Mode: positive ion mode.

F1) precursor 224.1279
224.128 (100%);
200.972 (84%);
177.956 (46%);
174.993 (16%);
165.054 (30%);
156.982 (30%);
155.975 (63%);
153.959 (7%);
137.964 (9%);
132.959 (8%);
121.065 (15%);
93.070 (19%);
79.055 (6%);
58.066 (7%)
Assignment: Precursor loses C3H9N to 165.054. Fragment formulas: 165.054 C9H9O3+, 93.070 C7H9+. Tentative composition C12H18NO3+. Much of the strong signal is not assigned to this ion. RT 7.0 min.

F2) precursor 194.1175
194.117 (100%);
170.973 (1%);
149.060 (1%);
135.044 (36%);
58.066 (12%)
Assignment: Precursor loses C3H9N to 135.044. [M]+ of C11H16NO2; a weak lead is (4-carboxyphenyl)methyl-trimethylazanium, C[N+](C)(C)Cc1ccc(C(=O)O)cc1 or something close to it. RT 7.0 min.
Ranked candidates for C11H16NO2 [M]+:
  35% (4-carboxyphenyl)methyl-trimethylazanium, C[N+](C)(C)Cc1ccc(C(=O)O)cc1
  6% (3-carboxyphenyl)methyl-trimethylazanium, C[N+](C)(C)Cc1cccc(C(=O)O)c1
  59% none of these

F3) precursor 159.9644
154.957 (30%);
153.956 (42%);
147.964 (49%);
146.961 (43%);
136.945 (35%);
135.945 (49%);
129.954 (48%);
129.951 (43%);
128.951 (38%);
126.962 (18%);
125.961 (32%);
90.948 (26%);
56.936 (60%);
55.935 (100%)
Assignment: Reads as inorganic or metal-containing ion. RT 7.0 min.

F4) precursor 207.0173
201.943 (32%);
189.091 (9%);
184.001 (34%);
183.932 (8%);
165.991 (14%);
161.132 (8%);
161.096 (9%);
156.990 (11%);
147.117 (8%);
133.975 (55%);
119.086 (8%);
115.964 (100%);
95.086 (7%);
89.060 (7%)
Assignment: No confident formula. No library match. RT 7.0 min.

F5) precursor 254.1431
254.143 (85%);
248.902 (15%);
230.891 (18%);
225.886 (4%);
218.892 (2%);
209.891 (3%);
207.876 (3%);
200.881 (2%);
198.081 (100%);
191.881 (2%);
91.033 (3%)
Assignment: Precursor loses C4H8 to 198.081. No confident formula. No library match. RT 7.0 min.

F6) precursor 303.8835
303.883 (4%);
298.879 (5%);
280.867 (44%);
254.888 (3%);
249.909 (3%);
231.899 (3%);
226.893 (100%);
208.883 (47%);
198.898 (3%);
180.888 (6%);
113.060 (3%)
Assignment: Reads as inorganic or metal-containing ion. RT 7.0 min.

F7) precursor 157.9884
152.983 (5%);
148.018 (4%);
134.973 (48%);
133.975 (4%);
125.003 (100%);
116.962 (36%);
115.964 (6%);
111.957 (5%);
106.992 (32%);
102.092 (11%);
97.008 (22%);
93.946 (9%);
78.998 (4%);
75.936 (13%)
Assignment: Reads as calcium adduct ion (CaC5H5NONa+). RT 7.1 min.

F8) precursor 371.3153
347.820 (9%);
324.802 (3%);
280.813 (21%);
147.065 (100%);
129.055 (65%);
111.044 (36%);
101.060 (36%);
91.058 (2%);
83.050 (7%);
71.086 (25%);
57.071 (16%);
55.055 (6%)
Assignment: Assigned ions: 147.065 C6H11O4+, 129.055 C6H9O3+, 111.044 C6H7O2+, 101.060 C5H9O2+, 71.086 C5H11+, 57.071 C4H9+. [M+H]+ of C22H42O4; probably Di(2-ethylhexyl) adipate, CCCCC(CC)COC(=O)CCCCC(=O)OCC(CC)CCCC or a near isomer. Class: Fatty Acyls. RT 7.1 min.
Ranked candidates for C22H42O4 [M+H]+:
  44% Di(2-ethylhexyl) adipate, CCCCC(CC)COC(=O)CCCCC(=O)OCC(CC)CCCC
  56% none of these

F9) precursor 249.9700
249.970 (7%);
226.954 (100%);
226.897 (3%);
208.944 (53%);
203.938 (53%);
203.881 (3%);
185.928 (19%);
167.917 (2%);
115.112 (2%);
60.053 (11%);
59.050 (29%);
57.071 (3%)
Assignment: Reads as inorganic or metal-containing ion. RT 7.2 min.

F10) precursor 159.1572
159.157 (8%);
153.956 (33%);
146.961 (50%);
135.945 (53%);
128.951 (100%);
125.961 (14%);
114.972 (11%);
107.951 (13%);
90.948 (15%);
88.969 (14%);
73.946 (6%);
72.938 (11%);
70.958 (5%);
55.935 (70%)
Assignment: Tentative composition C9H20NO+. The selected precursor is its M+1 isotope peak. RT 7.2 min.

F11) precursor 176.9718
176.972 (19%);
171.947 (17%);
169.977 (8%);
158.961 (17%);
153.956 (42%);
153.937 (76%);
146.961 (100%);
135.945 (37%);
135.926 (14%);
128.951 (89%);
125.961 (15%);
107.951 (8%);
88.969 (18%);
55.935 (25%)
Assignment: Reads as inorganic or metal-containing ion. RT 7.4 min.

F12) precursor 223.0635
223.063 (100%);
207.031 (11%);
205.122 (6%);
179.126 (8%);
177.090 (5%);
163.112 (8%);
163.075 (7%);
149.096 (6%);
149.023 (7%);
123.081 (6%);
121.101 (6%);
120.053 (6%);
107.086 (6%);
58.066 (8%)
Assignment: No confident formula. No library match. RT 7.4 min.

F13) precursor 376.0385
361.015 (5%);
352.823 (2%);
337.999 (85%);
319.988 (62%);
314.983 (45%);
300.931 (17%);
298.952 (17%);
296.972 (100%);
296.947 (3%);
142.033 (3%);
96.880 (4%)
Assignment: Reads as inorganic or metal-containing ion. RT 7.4 min.

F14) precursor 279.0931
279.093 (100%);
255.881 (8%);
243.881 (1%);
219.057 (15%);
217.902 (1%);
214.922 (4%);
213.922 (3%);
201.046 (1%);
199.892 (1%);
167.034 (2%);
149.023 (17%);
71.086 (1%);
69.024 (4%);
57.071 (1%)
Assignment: Tentative composition C18H16OP+. This spectrum alone may not be enough to confirm it. RT 7.5 min.

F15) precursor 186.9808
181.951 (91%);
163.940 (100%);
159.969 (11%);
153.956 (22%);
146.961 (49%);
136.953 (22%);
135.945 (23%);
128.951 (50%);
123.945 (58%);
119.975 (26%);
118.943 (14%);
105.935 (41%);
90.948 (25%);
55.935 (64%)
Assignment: Reads as inorganic or metal-containing ion. RT 7.5 min.

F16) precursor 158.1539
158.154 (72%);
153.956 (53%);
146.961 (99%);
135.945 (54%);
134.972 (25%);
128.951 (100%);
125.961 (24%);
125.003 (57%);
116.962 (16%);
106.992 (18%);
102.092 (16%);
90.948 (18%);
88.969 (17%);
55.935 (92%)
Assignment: Precursor loses C4H8 to 102.092. Tentative composition C9H20NO+. This scan alone may not settle the call. Much of the strong signal is not assigned to this ion. RT 7.5 min.

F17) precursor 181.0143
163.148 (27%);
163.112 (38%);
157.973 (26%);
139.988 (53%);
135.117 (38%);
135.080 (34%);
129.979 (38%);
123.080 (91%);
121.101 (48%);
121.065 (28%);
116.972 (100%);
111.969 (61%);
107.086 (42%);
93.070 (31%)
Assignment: No confident formula. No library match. RT 7.5 min.

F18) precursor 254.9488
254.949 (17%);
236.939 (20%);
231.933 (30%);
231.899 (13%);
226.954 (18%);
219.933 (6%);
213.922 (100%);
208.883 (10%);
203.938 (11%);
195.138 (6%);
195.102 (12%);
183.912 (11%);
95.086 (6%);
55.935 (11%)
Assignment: Precursor loses H2O to 236.939, CO to 226.954. No confident formula. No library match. RT 7.5 min.

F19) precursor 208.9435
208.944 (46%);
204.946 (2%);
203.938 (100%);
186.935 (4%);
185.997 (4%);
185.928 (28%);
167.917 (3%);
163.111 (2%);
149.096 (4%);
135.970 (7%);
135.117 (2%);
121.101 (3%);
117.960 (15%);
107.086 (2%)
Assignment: Reads as inorganic or metal-containing ion. RT 7.5 min.

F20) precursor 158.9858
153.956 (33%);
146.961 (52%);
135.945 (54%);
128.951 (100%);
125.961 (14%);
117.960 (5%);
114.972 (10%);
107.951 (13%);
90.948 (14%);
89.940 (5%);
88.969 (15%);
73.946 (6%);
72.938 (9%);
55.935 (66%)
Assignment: Reads as inorganic or metal-containing ion. RT 7.6 min.

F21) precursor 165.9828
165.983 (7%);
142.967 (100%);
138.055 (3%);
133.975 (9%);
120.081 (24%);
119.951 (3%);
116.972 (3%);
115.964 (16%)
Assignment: Reads as inorganic or metal-containing ion. RT 7.6 min.

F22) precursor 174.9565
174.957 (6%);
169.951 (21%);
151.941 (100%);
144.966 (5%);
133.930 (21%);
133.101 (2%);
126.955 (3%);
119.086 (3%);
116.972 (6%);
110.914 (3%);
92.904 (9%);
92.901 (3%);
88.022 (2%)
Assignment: Reads as inorganic or metal-containing ion. RT 7.6 min.

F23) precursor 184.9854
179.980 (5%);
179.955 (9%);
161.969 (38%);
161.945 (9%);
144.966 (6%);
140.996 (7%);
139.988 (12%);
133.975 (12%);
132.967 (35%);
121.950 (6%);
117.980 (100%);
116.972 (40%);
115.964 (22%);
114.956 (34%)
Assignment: Reads as inorganic or metal-containing ion. RT 7.6 min.

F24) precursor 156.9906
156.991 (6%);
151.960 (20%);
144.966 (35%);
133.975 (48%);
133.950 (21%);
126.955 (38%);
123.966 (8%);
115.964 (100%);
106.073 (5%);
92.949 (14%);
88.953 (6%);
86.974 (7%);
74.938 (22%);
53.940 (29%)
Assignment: Reads as inorganic or metal-containing ion. RT 7.6 min.

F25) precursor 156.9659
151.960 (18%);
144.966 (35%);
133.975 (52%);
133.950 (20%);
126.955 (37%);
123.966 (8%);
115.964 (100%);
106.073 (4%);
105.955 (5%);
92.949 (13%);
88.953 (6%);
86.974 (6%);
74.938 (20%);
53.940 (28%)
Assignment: Reads as inorganic or metal-containing ion. RT 7.6 min.

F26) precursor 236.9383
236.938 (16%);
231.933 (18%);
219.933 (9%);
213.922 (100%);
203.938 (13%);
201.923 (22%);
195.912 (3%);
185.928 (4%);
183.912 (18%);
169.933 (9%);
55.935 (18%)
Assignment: Reads as inorganic or metal-containing ion. RT 7.6 min.

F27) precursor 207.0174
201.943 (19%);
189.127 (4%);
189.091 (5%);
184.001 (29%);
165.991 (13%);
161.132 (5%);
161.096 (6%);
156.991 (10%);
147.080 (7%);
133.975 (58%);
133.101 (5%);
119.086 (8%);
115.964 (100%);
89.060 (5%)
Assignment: No confident formula. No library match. RT 7.8 min.

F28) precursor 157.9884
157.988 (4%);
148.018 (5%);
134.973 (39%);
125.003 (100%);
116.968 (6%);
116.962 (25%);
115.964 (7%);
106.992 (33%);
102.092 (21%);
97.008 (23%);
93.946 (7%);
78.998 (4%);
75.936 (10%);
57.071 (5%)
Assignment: Reads as calcium adduct ion (CaC5H5NONa+). RT 7.8 min.

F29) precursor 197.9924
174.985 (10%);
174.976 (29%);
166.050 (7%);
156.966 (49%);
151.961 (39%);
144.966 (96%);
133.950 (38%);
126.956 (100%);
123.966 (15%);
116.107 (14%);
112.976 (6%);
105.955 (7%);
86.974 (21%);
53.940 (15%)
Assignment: Reads as inorganic or metal-containing ion. RT 7.8 min.

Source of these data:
MS platform: QExactive+
Run details: run type: blank
Project: DOM LCMS Interlab Ring Trial - Lab 9
Accession: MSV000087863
